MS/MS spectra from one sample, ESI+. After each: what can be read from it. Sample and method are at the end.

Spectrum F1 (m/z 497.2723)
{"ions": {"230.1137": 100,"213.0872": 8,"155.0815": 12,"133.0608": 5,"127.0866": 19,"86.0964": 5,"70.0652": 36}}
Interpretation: Tentatively CCC(C)C(NC(=O)C1CCCN1C(=O)CN)C(=O)N1CCCC1C(=O)NC(CC(N)=O)C(=O)O or a related isomer (C22H36N6O7, [M+H]+). Likely class: Polypeptides. Observed at 2.7 min.
Annotated peaks: m/z 230.1137 C9H16N3O4+; m/z 213.0872 C9H13N2O4+; m/z 155.0815 C7H11N2O2+; m/z 133.0608 C4H9N2O3+; m/z 127.0866 C6H11N2O+; m/z 86.0964 C5H12N+; m/z 70.0652 C4H8N+
Structure candidates for C22H36N6O7 [M+H]+, most likely first: CCC(C)C(NC(=O)C1CCCN1C(=O)CN)C(=O)N1CCCC1C(=O)NC(CC(N)=O)C(=O)O: 20%; CC(C)CC(NC(=O)C1CCCN1C(=O)CN)C(=O)N1CCCC1C(=O)NC(CC(N)=O)C(=O)O (in silico): 6%; other: 74%

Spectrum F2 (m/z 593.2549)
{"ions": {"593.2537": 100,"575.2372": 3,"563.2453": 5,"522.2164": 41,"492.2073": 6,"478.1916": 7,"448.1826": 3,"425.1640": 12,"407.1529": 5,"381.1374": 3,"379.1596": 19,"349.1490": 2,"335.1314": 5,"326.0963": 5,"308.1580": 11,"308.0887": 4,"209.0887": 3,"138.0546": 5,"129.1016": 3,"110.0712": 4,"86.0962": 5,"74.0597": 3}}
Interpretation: Likely formula C24H38N6O10 ([M+Na]+, ion C24H38N6NaO10+). Another ion of the same compound would help confirm this. Observed at 2.6 min.
Annotated peaks: m/z 593.2537 C24H38N6NaO10+ (precursor); m/z 563.2453 C23H36N6NaO9+ loss of CH2O; m/z 522.2164 C21H33N5NaO9+ loss of C3H5NO; m/z 326.0963 C11H17N3NaO7+; m/z 308.1580 C13H23N3NaO4+; m/z 138.0546 C7H8NO2+; m/z 129.1016 C6H13N2O+; m/z 110.0712 C5H8N3+; m/z 86.0962 C5H12N+; m/z 74.0597 C3H8NO+

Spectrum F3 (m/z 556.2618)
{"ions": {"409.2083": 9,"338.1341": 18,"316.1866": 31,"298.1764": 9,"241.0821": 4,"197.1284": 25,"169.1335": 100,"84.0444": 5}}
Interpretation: Likely formula C24H37N5O10 ([M+H]+, ion C24H38N5O10+). Likely class: Polypeptides. Observed at 2.7 min.
Annotated peaks: m/z 338.1341 C15H20N3O6+; m/z 316.1866 C14H26N3O5+; m/z 298.1764 C14H24N3O4+; m/z 241.0821 C10H13N2O5+; m/z 197.1284 C10H17N2O2+; m/z 169.1335 C9H17N2O+; m/z 84.0444 C4H6NO+

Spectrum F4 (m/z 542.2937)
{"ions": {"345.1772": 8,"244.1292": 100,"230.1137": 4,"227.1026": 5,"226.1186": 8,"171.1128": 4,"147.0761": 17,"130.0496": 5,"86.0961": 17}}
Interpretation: Ion formula probably C23H40N7O8+. Observed at 2.5 min.
Annotated peaks: m/z 345.1772 C14H25N4O6+ loss of C9H15N3O2; m/z 244.1292 C10H18N3O4+; m/z 230.1137 C9H16N3O4+; m/z 227.1026 C10H15N2O4+; m/z 226.1186 C10H16N3O3+; m/z 171.1128 C8H15N2O2+; m/z 147.0761 C5H11N2O3+; m/z 130.0496 C5H8NO3+; m/z 86.0961 C5H12N+

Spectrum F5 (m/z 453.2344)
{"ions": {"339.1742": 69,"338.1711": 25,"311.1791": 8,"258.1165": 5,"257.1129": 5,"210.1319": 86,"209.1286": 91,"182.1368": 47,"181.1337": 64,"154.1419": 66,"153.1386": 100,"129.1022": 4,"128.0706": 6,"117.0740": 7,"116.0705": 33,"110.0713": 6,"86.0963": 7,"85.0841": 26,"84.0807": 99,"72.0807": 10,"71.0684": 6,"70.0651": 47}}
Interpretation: Likely formula C21H32N4O7 ([M+H]+, ion C21H33N4O7+). Likely class: Polypeptides. Observed at 2.7 min.
Annotated peaks: m/z 338.1711 C16H24N3O5+ loss of C5H9NO2; m/z 257.1129 C11H17N2O5+ loss of C10H16N2O2; m/z 209.1286 C11H17N2O2+; m/z 181.1337 C10H17N2O+; m/z 153.1386 C9H17N2+; m/z 129.1022 C6H13N2O+; m/z 128.0706 C6H10NO2+; m/z 116.0705 C5H10NO2+; m/z 110.0713 C5H8N3+; m/z 86.0963 C5H12N+; m/z 84.0807 C5H10N+; m/z 72.0807 C4H10N+; m/z 70.0651 C4H8N+

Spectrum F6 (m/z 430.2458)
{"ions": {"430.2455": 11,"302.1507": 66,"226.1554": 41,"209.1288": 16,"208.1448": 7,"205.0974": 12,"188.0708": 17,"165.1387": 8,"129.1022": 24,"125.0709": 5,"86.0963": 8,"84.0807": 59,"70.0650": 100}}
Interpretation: Likely NCCCCC(N)C(=O)N1CCCC1C(=O)NC(Cc1c[nH]c2ccccc12)C(=O)O or a close isomer (C22H31N5O4, [M+H]+). Likely class: Carboxylic acids and derivatives. Observed at 2.5 min.
Annotated peaks: m/z 430.2455 C22H32N5O4+ (precursor); m/z 302.1507 C16H20N3O3+ loss of C6H12N2O; m/z 226.1554 C11H20N3O2+; m/z 209.1288 C11H17N2O2+; m/z 208.1448 C11H18N3O+; m/z 205.0974 C11H13N2O2+; m/z 188.0708 C11H10NO2+; m/z 165.1387 C10H17N2+; m/z 129.1022 C6H13N2O+; m/z 125.0709 C6H9N2O+; m/z 86.0963 C5H12N+; m/z 84.0807 C5H10N+; m/z 70.0650 C4H8N+
Structure candidates for C22H31N5O4 [M+H]+, most likely first: NCCCCC(N)C(=O)N1CCCC1C(=O)NC(Cc1c[nH]c2ccccc12)C(=O)O: 75%; other: 25%

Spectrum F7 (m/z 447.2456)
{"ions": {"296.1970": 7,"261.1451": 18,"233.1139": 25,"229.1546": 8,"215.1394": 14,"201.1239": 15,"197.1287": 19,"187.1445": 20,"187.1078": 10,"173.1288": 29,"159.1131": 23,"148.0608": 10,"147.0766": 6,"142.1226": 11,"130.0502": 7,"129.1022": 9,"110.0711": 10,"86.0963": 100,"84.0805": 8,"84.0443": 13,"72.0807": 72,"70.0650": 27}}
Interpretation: Likely formula C19H34N4O8 ([M+H]+, ion C19H35N4O8+). Observed at 2.6 min.
Annotated peaks: m/z 296.1970 C15H26N3O3+ loss of C4H9NO5; m/z 261.1451 C11H21N2O5+ loss of C8H14N2O3; m/z 233.1139 C9H17N2O5+; m/z 229.1546 C11H21N2O3+; m/z 215.1394 C10H19N2O3+; m/z 201.1239 C9H17N2O3+; m/z 197.1287 C10H17N2O2+; m/z 187.1445 C9H19N2O2+; m/z 187.1078 C8H15N2O3+; m/z 173.1288 C8H17N2O2+; m/z 159.1131 C7H15N2O2+; m/z 148.0608 C5H10NO4+; m/z 147.0766 C5H11N2O3+; m/z 142.1226 C8H16NO+; m/z 130.0502 C5H8NO3+; m/z 129.1022 C6H13N2O+; m/z 110.0711 C5H8N3+; m/z 86.0963 C5H12N+; m/z 84.0805 C5H10N+; m/z 84.0443 C4H6NO+; m/z 72.0807 C4H10N+; m/z 70.0650 C4H8N+

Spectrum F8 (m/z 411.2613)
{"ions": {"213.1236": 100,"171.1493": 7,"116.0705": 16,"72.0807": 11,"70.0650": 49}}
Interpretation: Likely CC(C)C(N)C(=O)NC(C(=O)N1CCCC1C(=O)N1CCCC1C(=O)O)C(C)C or a close isomer (C20H34N4O5, [M+H]+). Observed at 2.6 min.
Annotated peaks: m/z 213.1236 C10H17N2O3+ loss of C10H18N2O2; m/z 171.1493 C9H19N2O+; m/z 116.0705 C5H10NO2+; m/z 72.0807 C4H10N+; m/z 70.0650 C4H8N+
Structure candidates for C20H34N4O5 [M+H]+, most likely first: CC(C)C(N)C(=O)NC(C(=O)N1CCCC1C(=O)N1CCCC1C(=O)O)C(C)C: 76%; other: 24%

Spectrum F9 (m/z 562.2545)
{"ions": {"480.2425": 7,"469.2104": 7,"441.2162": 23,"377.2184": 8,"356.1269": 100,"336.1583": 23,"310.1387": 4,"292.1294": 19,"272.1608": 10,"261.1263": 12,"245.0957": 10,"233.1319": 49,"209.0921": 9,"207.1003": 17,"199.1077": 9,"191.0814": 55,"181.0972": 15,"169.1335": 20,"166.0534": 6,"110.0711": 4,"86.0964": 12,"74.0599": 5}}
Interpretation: Likely formula C23H39N5O9S ([M+H]+, ion C23H40N5O9S+). Likely class: Polypeptides. Observed at 2.7 min.
Annotated peaks: m/z 469.2104 C21H33N4O6S+ loss of C2H7NO3; m/z 356.1269 C15H22N3O5S+; m/z 310.1387 C14H20N3O5+; m/z 292.1294 C14H18N3O4+; m/z 272.1608 C12H22N3O4+; m/z 209.0921 C10H13N2O3+; m/z 207.1003 C10H13N3O2+•; m/z 199.1077 C9H15N2O3+; m/z 191.0814 C10H11N2O2+; m/z 181.0972 C9H13N2O2+; m/z 169.1335 C9H17N2O+; m/z 166.0534 C5H12NO3S+; m/z 110.0711 C5H8N3+; m/z 86.0964 C5H12N+; m/z 74.0599 C3H8NO+

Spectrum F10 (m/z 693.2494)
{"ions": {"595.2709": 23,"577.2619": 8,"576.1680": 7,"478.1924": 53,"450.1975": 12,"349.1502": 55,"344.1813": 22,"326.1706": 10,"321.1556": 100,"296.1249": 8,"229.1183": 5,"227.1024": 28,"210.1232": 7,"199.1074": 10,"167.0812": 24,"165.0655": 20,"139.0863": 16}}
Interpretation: Ion formula probably C26H42N6O14P+. Observed at 2.7 min.
Annotated peaks: m/z 595.2709 C26H39N6O10+ loss of H3PO4; m/z 576.1680 C21H31N5O12P+ loss of C5H11NO2; m/z 344.1813 C15H26N3O6+; m/z 326.1706 C15H24N3O5+; m/z 229.1183 C10H17N2O4+; m/z 210.1232 C10H16N3O2+
Structure candidates for C26H41N6O14P [M+H]+, most likely first: CC(NC(=O)C1CCC(=O)N1)C(=O)NC(COP(=O)(O)O)C(=O)N1CCCC1C(=O)NC(CCC(=O)O)C(=O)NC(C(=O)O)C(C)C (in silico): 13%; other: 87%

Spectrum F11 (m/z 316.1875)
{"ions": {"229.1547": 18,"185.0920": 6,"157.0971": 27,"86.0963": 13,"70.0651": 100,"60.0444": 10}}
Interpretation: Tentatively Ser-Pro-Ile, CCC(C)C(NC(=O)C1CCCN1C(=O)C(N)CO)C(=O)O or a related isomer (C14H25N3O5, [M+H]+). Observed at 2.5 min.
Annotated peaks: m/z 229.1547 C11H21N2O3+ loss of C3H5NO2; m/z 185.0920 C8H13N2O3+ loss of C6H13NO2; m/z 157.0971 C7H13N2O2+ loss of C7H13NO3; m/z 86.0963 C5H12N+; m/z 70.0651 C4H8N+; m/z 60.0444 C2H6NO+
Structure candidates for C14H25N3O5 [M+H]+, most likely first: Ser-Pro-Ile, CCC(C)C(NC(=O)C1CCCN1C(=O)C(N)CO)C(=O)O: 56%; Ser-Pro-Leu, CC(C)CC(NC(=O)C1CCCN1C(=O)C(N)CO)C(=O)O: 10%; other: 34%

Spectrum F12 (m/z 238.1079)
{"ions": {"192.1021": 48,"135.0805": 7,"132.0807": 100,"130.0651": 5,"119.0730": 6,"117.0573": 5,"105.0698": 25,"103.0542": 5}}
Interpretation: Tentatively 2-[(2-methoxyacetyl)amino]-3-phenylpropanoic acid, COCC(=O)NC(Cc1ccccc1)C(=O)O or a related isomer (C12H15NO4, [M+H]+). Likely class: Carboxylic acids and derivatives. Observed at 2.5 min.
Annotated peaks: m/z 192.1021 C11H14NO2+ loss of CH2O2; m/z 135.0805 C9H11O+ loss of C3H5NO3; m/z 132.0807 C9H10N+ loss of C3H6O4; m/z 130.0651 C9H8N+ loss of C3H8O4; m/z 105.0698 C8H9+ loss of C4H7NO4; m/z 103.0542 C8H7+ loss of C4H9NO4
Structure candidates for C12H15NO4 [M+H]+, most likely first: 2-[(2-methoxyacetyl)amino]-3-phenylpropanoic acid, COCC(=O)NC(Cc1ccccc1)C(=O)O: 28%; N-lactoyl-phenylalanine, CC(O)C(=O)NC(Cc1ccccc1)C(=O)O: 5%; other: 67%

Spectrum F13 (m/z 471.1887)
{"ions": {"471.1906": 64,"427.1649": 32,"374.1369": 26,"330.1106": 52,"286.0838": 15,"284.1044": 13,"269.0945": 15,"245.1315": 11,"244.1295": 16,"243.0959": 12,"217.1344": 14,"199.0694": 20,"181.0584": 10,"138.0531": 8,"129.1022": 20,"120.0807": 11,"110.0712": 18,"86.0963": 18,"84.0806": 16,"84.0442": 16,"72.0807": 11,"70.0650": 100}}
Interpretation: By mass alone: 129.1022 C6H13N2O+, 120.0807 C8H10N+, 110.0712 C5H8N3+, 86.0963 C5H12N+, 84.0806 C5H10N+, 84.0442 C4H6NO+, 72.0807 C4H10N+, 70.0650 C4H8N+. Commonly read as 110.0712 (histidine immonium), 86.0963 (leucine or isoleucine immonium), 84.0806 (lysine or pipecolate immonium), though other structures fit. Observed at 2.7 min.

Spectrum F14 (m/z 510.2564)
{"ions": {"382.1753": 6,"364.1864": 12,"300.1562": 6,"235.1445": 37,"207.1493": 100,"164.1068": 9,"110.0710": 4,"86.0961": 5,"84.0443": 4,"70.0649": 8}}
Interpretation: Ion formula probably C23H36N5O8+. Another ion of the same compound would help confirm this. Observed at 2.5 min.
Annotated peaks: m/z 382.1753 C21H24N3O4+ loss of C2H12N2O4; m/z 364.1864 C18H26N3O5+ loss of C5H10N2O3; m/z 235.1445 C13H19N2O2+; m/z 207.1493 C12H19N2O+; m/z 164.1068 C10H14NO+; m/z 110.0710 C5H8N3+; m/z 86.0961 C5H12N+; m/z 84.0443 C4H6NO+; m/z 70.0649 C4H8N+

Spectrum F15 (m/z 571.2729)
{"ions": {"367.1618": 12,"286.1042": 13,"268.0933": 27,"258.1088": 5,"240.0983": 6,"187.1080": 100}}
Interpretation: Likely formula C24H38N6O10 ([M+H]+, ion C24H39N6O10+). Observed at 2.6 min.
Annotated peaks: m/z 367.1618 C16H23N4O6+; m/z 286.1042 C11H16N3O6+; m/z 268.0933 C11H14N3O5+; m/z 258.1088 C10H16N3O5+; m/z 240.0983 C10H14N3O4+; m/z 187.1080 C8H15N2O3+

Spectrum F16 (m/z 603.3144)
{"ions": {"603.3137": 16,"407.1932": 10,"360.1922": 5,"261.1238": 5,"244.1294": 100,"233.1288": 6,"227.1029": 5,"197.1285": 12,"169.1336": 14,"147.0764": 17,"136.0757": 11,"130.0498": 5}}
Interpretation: Likely CC(C)C(N)C(=O)N1CCCC1C(=O)NC(Cc1ccc(O)cc1)C(=O)N1CCCC1C(=O)NC(CCC(N)=O)C(=O)O or a close isomer (C29H42N6O8, [M+H]+). Likely class: Polypeptides. Observed at 2.8 min.
Annotated peaks: m/z 603.3137 C29H43N6O8+ (precursor); m/z 407.1932 C19H27N4O6+ loss of C10H16N2O2; m/z 360.1922 C19H26N3O4+; m/z 261.1238 C14H17N2O3+; m/z 244.1294 C10H18N3O4+; m/z 233.1288 C13H17N2O2+; m/z 197.1285 C10H17N2O2+; m/z 169.1336 C9H17N2O+; m/z 147.0764 C5H11N2O3+; m/z 136.0757 C8H10NO+; m/z 130.0498 C5H8NO3+
Structure candidates for C29H42N6O8 [M+H]+, most likely first: CC(C)C(N)C(=O)N1CCCC1C(=O)NC(Cc1ccc(O)cc1)C(=O)N1CCCC1C(=O)NC(CCC(N)=O)C(=O)O: 78%; other: 22%

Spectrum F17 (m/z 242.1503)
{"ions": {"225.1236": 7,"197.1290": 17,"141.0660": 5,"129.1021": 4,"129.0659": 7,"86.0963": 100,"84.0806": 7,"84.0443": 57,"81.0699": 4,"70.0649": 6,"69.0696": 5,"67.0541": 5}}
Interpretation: Tentatively CC(C)CC1NC(=O)C(CCC(N)=O)NC1=O or a related isomer (C11H19N3O3, [M+H]+). Likely class: Carboxylic acids and derivatives. Observed at 2.6 min.
Annotated peaks: m/z 225.1236 C11H17N2O3+ loss of NH3; m/z 197.1290 C10H17N2O2+ loss of CH3NO; m/z 141.0660 C6H9N2O2+ loss of C5H11NO; m/z 129.1021 C6H13N2O+ loss of C5H7NO2; m/z 129.0659 C5H9N2O2+ loss of C6H11NO; m/z 86.0963 C5H12N+ loss of C6H8N2O3; m/z 84.0806 C5H10N+ loss of C6H10N2O3; m/z 84.0443 C4H6NO+ loss of C7H14N2O2; m/z 81.0699 C6H9+ loss of C5H11N3O3; m/z 70.0649 C4H8N+ loss of C7H12N2O3; m/z 69.0696 C5H9+ loss of C6H11N3O3; m/z 67.0541 C5H7+ loss of C6H13N3O3
Structure candidates for C11H19N3O3 [M+H]+, most likely first: CC(C)CC1NC(=O)C(CCC(N)=O)NC1=O: 61%; other: 39%

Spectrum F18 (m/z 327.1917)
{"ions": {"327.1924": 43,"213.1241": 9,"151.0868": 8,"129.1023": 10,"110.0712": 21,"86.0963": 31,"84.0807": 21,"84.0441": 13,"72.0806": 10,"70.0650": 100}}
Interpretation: Ion formula probably C16H27N2O5+. Observed at 2.5 min.
Annotated peaks: m/z 327.1924 C16H27N2O5+ (precursor); m/z 213.1241 C10H17N2O3+ loss of C6H10O2; m/z 151.0868 C8H11N2O+ loss of C8H16O4; m/z 129.1023 C6H13N2O+ loss of C10H14O4; m/z 86.0963 C5H12N+; m/z 84.0807 C5H10N+; m/z 84.0441 C4H6NO+; m/z 72.0806 C4H10N+; m/z 70.0650 C4H8N+

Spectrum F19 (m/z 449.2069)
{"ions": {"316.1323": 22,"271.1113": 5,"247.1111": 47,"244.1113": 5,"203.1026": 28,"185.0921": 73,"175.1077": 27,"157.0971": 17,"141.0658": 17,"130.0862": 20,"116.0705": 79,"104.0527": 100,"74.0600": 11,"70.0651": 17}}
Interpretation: Tentatively CSCCC(NC(=O)C(NC(=O)C(N)C(C)O)C(C)O)C(=O)N1CCCC1C(=O)O or a related isomer (C18H32N4O7S, [M+H]+). Likely class: Carboxylic acids and derivatives. Observed at 2.7 min.
Annotated peaks: m/z 316.1323 C13H22N3O4S+ loss of C5H11NO3; m/z 271.1113 C12H19N2O3S+ loss of C6H14N2O4; m/z 247.1111 C10H19N2O3S+; m/z 203.1026 C8H15N2O4+; m/z 185.0921 C8H13N2O3+; m/z 175.1077 C7H15N2O3+; m/z 157.0971 C7H13N2O2+; m/z 141.0658 C6H9N2O2+; m/z 130.0862 C6H12NO2+; m/z 116.0705 C5H10NO2+; m/z 104.0527 C4H10NS+; m/z 74.0600 C3H8NO+; m/z 70.0651 C4H8N+
Structure candidates for C18H32N4O7S [M+H]+, most likely first: CSCCC(NC(=O)C(NC(=O)C(N)C(C)O)C(C)O)C(=O)N1CCCC1C(=O)O: 56%; other: 44%

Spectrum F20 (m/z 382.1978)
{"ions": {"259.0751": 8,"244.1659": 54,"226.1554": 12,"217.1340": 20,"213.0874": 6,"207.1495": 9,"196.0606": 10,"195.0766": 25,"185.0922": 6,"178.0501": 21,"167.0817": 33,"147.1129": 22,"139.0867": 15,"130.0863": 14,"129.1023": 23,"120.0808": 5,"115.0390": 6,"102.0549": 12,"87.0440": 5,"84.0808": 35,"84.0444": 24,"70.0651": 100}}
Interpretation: Ion formula probably C18H28N3O6+. Another ion of the same compound would help confirm this. Observed at 2.7 min.
Annotated peaks: m/z 244.1659 C11H22N3O3+ loss of C7H6O3; m/z 226.1554 C11H20N3O2+ loss of C7H8O4; m/z 217.1340 C13H17N2O+ loss of C5H11NO5; m/z 213.0874 C9H13N2O4+ loss of C9H15NO2; m/z 207.1495 C12H19N2O+ loss of C6H9NO5; m/z 196.0606 C9H10NO4+ loss of C9H18N2O2; m/z 195.0766 C9H11N2O3+ loss of C9H17NO3; m/z 185.0922 C8H13N2O3+ loss of C10H15NO3; m/z 178.0501 C9H8NO3+; m/z 167.0817 C8H11N2O2+; m/z 147.1129 C6H15N2O2+; m/z 139.0867 C7H11N2O+; m/z 130.0863 C6H12NO2+; m/z 129.1023 C6H13N2O+; m/z 120.0808 C8H10N+; m/z 115.0390 C5H7O3+; m/z 102.0549 C4H8NO2+; m/z 87.0440 C4H7O2+; m/z 84.0808 C5H10N+; m/z 84.0444 C4H6NO+; m/z 70.0651 C4H8N+

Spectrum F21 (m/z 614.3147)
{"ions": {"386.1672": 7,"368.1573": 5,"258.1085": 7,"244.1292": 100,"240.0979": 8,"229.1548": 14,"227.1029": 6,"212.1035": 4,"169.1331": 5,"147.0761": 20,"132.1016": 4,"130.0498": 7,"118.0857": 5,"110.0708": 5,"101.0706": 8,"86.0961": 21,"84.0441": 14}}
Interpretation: Likely formula C26H43N7O10 ([M+H]+, ion C26H44N7O10+). This scan alone may not settle the call. Observed at 2.7 min.
Annotated peaks: m/z 386.1672 C15H24N5O7+; m/z 368.1573 C15H22N5O6+; m/z 258.1085 C10H16N3O5+; m/z 244.1292 C10H18N3O4+; m/z 240.0979 C10H14N3O4+; m/z 229.1548 C11H21N2O3+; m/z 212.1035 C9H14N3O3+; m/z 169.1331 C9H17N2O+; m/z 147.0761 C5H11N2O3+; m/z 132.1016 C6H14NO2+; m/z 130.0498 C5H8NO3+; m/z 118.0857 C5H12NO2+; m/z 110.0708 C5H8N3+; m/z 101.0706 C4H9N2O+; m/z 86.0961 C5H12N+; m/z 84.0441 C4H6NO+

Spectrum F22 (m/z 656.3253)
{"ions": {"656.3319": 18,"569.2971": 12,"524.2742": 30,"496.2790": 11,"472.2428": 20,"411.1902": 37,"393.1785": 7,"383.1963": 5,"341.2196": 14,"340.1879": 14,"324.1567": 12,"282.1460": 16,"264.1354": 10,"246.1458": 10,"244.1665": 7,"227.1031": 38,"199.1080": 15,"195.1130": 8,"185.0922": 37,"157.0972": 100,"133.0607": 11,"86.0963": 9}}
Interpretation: Tentatively CCC(C)C(NC(=O)C(CCC(=O)O)NC(=O)C1CCCN1C(=O)C1CCCN1C(=O)C(N)CO)C(=O)NC(CC(N)=O)C(=O)O or a related isomer (C28H45N7O11, [M+H]+). Likely class: Polypeptides. Observed at 2.6 min.
Annotated peaks: m/z 656.3319 C28H46N7O11+ (precursor); m/z 472.2428 C25H34N3O6+ loss of C3H12N4O5; m/z 411.1902 C20H29NO8+•; m/z 383.1963 C22H27N2O4+; m/z 324.1567 C16H18N7O+; m/z 282.1460 C14H16N7+; m/z 264.1354 C15H20O4+•; m/z 246.1458 C11H16N7+; m/z 199.1080 C9H15N2O3+; m/z 195.1130 C10H15N2O2+; m/z 185.0922 C8H13N2O3+; m/z 157.0972 C7H13N2O2+; m/z 133.0607 C4H9N2O3+; m/z 86.0963 C5H12N+
Structure candidates for C28H45N7O11 [M+H]+, most likely first: CCC(C)C(NC(=O)C(CCC(=O)O)NC(=O)C1CCCN1C(=O)C1CCCN1C(=O)C(N)CO)C(=O)NC(CC(N)=O)C(=O)O: 28%; other: 72%

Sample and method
Organism or sample type: Escherichia coli
Acquired on: Orbitrap ID-X
Run details: extract: methanol pellet extraction; method: Orbitrap ID-X LC-MS/MS; medium: LB
Study: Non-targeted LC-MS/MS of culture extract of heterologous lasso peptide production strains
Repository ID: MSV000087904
